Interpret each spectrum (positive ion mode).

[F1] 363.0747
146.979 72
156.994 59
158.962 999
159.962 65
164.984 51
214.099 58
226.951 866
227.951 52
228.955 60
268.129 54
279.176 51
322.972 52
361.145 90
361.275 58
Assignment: Reads as inorganic or metal-containing ion. Confidence 0.80. Observed at 11.2 min.

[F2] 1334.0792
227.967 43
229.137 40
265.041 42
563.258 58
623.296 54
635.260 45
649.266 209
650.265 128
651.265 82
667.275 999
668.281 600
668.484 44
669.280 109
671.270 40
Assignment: Tentative composition C76H146N2NaO14+. This ion alone may not settle the call. Some main peaks are unassigned, so the spectrum may be mixed. Observed at 8.7 min.

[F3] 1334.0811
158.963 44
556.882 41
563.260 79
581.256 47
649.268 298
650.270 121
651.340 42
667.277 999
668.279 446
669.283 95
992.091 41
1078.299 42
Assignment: Tentative composition C76H146N2NaO14+. This ion alone may not settle the call. Some main peaks are unassigned, so the spectrum may be mixed. Observed at 8.7 min.

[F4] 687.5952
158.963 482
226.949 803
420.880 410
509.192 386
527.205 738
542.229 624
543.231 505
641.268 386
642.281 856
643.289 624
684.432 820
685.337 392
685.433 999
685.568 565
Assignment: Tentative composition C42H80NaO5+. This ion alone may not settle the call. Observed at 10.7 min.

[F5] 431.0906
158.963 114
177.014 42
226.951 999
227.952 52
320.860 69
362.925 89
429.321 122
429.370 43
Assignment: Reads as inorganic or metal-containing ion. Confidence 0.80. Observed at 11.0 min.

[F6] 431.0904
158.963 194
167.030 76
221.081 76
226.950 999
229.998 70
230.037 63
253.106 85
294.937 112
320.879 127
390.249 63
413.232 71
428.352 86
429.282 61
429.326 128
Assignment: Reads as inorganic or metal-containing ion. This scan alone may not settle the call. Confidence 0.78. Observed at 11.0 min.

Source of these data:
Organism: Cyanobacteria
Mass spectrometer: maXis
Preparation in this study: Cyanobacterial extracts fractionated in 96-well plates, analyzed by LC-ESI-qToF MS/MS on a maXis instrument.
Method: LC-ESI-qToF MS/MS, maXis
Title: Cyanobacteria
